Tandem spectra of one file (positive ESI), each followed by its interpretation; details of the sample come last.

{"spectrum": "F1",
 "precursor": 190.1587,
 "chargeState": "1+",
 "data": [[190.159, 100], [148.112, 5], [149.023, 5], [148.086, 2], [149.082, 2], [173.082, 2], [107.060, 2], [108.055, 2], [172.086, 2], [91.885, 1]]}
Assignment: The ion is C13H20N+. A better scan would help confirm this. Retention 335 s.

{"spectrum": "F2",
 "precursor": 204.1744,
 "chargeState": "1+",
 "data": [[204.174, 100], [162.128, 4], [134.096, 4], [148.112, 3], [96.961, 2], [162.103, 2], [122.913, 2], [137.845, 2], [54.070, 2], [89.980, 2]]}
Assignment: The ion is C14H22N+. Retention 338 s.

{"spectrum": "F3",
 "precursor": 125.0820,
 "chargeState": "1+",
 "data": [[125.082, 100, "precursor"], [84.056, 8, "C3H6N3+ (loss of C2H3N)"], [84.044, 7], [83.060, 6, "C4H7N2+ (loss of CH2N2)"], [107.060, 3], [97.076, 1]]}
Assignment: Tentative composition C5H9N4+. Retention 340 s.

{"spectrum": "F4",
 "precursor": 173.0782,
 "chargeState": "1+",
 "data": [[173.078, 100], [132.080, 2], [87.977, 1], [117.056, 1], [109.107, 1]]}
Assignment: Reads as inorganic or metal-containing ion. A better scan would help confirm this. Retention 341 s.

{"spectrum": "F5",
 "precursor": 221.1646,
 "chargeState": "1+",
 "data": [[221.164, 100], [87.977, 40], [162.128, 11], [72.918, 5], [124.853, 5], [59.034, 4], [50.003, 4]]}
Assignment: The ion is C13H21N2O+. A better scan would help confirm this. Retention 342 s.

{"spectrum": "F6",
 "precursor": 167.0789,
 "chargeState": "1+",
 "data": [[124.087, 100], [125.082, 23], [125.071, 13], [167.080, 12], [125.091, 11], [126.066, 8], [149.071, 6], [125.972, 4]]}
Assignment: No confident match or formula. Retention 342 s.

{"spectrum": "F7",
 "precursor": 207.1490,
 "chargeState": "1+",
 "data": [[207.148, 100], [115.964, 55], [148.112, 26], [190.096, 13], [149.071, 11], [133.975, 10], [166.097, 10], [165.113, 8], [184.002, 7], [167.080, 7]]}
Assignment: Unassigned. Retention 343 s.

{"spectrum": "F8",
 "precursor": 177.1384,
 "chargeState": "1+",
 "data": [[177.138, 100, "precursor"], [134.096, 61, "C9H12N+ (loss of C2H5N)"], [136.086, 4], [160.111, 4, "C11H14N+ (loss of NH3)"], [136.112, 3, "C9H14N+ (loss of C2H3N)"]]}
Assignment: Ion C11H17N2+, likely [M+H]+ of C11H16N2; structure open. Retention 343 s.
Chance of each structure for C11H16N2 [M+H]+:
- 1-(3-Methylphenyl)piperazine, Cc1cccc(N2CCNCC2)c1 0.10
- 1-(4-methylphenyl)piperazine, Cc1ccc(N2CCNCC2)cc1 0.05
- Ortho-Methylphenylpiperazine, Cc1ccccc1N1CCNCC1 0.03
- 1-methyl-3-phenylpiperazine, CN1CCNC(c2ccccc2)C1 0.03
- not listed 0.79

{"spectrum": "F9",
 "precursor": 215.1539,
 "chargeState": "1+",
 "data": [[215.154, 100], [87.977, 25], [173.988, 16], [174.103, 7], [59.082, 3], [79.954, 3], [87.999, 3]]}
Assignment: Tentative composition C14H19N2+. A better scan would help confirm this. Retention 343 s.

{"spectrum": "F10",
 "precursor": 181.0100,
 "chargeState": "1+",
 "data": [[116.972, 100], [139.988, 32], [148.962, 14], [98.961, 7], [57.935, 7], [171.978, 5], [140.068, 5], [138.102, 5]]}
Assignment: Reads as inorganic or metal-containing ion. Retention 344 s.

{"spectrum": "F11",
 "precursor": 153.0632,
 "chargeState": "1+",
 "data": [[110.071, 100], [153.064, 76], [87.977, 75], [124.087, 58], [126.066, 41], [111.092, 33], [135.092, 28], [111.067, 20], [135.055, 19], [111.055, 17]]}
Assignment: Unknown. Retention 344 s.

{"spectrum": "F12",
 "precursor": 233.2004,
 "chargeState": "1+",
 "data": [[233.201, 100, "precursor"], [190.159, 37, "C13H20N+ (loss of C2H5N)"], [148.112, 24, "C10H14N+ (loss of C5H11N)"], [148.084, 24], [162.128, 23, "C11H16N+ (loss of C4H9N)"], [176.143, 9, "C12H18N+ (loss of C3H7N)"], [174.128, 8, "C12H16N+ (loss of C3H9N)"], [104.008, 7], [217.954, 6], [74.043, 5]]}
Assignment: Ion C15H25N2+, likely [M+H]+ of C15H24N2; structure open. Retention 344 s.

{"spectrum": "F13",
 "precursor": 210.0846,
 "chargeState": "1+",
 "data": [[151.048, 100, "C5H8N2NaO2+ (loss of C2H5NO)"], [128.951, 74], [125.068, 50, "C4H10N2NaO+ (loss of C3H3NO2)"], [108.042, 24, "C4H7NNaO+"], [82.026, 23, "C2H5NNaO+"], [210.085, 23, "precursor"], [168.077, 17, "C7H10N3O2+ (loss of H3NaO)"], [146.961, 17], [106.980, 11], [57.042, 10]]}
Assignment: Tentative composition C7H13N3NaO3+. Retention 346 s.

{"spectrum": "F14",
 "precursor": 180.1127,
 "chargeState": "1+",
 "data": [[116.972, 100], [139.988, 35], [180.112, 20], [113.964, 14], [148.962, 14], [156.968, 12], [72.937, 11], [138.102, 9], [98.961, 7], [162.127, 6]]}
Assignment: Tentative composition C9H14N3O+. A better scan would help confirm this. Much of the strong signal is not assigned to this ion. Retention 347 s.

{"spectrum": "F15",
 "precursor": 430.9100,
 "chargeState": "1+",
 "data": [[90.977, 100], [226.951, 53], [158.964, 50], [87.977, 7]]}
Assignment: Reads as inorganic or metal-containing ion. Retention 347 s.

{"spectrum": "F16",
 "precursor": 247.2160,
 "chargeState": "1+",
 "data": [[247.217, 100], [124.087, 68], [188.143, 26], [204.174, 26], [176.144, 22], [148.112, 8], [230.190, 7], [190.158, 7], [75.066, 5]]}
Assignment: Losses from the precursor: NH3 to 230.190, C3H9N to 188.143. Retention 347 s.

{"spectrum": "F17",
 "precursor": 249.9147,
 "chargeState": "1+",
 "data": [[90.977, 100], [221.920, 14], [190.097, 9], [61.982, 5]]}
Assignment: Reads as inorganic or metal-containing ion. A better scan would help confirm this. Retention 347 s.

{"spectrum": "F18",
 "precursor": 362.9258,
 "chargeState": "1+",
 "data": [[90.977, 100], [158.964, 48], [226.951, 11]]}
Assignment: Probably not a sample metabolite as such: salt cluster ion, C5H5O10Na6+. Retention 348 s.

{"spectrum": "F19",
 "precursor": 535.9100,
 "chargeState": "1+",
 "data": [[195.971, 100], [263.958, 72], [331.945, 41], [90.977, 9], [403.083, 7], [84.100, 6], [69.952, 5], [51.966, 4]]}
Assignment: Reads as inorganic or metal-containing ion. Retention 348 s.

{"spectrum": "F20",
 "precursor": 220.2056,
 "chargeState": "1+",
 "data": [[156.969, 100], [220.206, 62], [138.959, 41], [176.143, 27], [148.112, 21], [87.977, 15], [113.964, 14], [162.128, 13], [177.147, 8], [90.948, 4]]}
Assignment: Reads as inorganic or metal-containing ion. A better scan would help confirm this. Retention 349 s.

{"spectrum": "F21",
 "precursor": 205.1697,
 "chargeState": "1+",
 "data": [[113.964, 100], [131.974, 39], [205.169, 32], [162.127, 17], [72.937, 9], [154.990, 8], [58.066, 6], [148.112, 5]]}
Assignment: The ion is C13H21N2+. A better scan would help confirm this. Much of the strong signal is not assigned to this ion. Retention 349 s.

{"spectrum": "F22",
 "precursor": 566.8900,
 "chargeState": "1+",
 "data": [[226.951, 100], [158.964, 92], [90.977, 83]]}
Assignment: Reads as inorganic or metal-containing ion. Retention 349 s.

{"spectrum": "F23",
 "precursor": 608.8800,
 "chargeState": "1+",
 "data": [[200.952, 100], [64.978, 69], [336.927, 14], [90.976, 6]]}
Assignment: Reads as inorganic or metal-containing ion. Retention 350 s.

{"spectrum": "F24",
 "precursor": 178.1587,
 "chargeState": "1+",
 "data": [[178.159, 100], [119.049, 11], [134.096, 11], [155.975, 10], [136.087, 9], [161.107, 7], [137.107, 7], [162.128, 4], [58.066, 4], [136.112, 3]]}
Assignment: Tentative composition C12H20N+. Retention 350 s.

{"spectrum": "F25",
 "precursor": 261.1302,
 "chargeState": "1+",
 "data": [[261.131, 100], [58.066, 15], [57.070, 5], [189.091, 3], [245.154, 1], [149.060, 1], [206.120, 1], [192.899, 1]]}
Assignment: Tentative composition C10H22NaO6+. This ion alone may not settle the call. Retention 350 s.

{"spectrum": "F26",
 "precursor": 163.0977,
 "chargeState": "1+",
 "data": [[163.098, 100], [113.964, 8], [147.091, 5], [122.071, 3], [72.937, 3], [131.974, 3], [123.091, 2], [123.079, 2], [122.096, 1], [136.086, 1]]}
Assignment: Tentative composition C8H11N4+. Retention 351 s.

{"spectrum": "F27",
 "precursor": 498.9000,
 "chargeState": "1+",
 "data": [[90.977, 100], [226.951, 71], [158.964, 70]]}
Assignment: Probably not a sample metabolite as such: salt cluster ion, C7H3O10F6Na6+. Retention 352 s.

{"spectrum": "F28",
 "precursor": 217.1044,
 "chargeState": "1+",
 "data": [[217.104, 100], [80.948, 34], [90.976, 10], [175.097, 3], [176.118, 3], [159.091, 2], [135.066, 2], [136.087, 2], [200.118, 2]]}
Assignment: Reads as inorganic or metal-containing ion. A better scan would help confirm this. Retention 352 s.

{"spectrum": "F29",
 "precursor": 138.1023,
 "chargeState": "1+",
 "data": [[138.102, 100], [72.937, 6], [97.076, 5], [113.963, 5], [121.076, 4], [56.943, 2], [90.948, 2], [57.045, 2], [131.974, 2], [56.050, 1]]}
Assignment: The ion is C7H12N3+. Retention 353 s.

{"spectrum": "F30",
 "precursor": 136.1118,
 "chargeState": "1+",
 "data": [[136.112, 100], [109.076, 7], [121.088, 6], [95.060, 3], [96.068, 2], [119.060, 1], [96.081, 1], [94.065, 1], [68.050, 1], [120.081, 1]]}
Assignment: The ion is C9H14N+. Retention 354 s.

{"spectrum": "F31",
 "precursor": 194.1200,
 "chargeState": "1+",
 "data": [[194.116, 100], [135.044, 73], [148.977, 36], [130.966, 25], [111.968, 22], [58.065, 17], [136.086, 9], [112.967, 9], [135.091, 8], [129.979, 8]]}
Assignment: No confident match or formula. Retention 354 s.

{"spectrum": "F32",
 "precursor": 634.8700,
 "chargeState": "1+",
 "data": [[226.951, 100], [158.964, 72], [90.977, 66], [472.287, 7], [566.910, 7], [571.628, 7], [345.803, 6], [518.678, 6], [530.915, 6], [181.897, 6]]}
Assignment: Reads as inorganic or metal-containing ion. Retention 354 s.

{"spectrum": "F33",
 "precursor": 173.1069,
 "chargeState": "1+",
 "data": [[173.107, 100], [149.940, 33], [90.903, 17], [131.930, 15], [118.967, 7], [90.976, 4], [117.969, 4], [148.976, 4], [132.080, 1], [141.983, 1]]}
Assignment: Reads as inorganic or metal-containing ion. Retention 355 s.

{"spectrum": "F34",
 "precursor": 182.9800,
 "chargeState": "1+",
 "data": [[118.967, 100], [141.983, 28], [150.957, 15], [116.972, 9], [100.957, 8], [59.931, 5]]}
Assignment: Reads as inorganic or metal-containing ion. Retention 355 s.

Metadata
Mass spectrometer: Q Exactive
Run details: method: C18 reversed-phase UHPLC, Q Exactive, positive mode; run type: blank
Dataset: SEED - Rat Cecum
Tags: SEED, CMI, rat, cecum
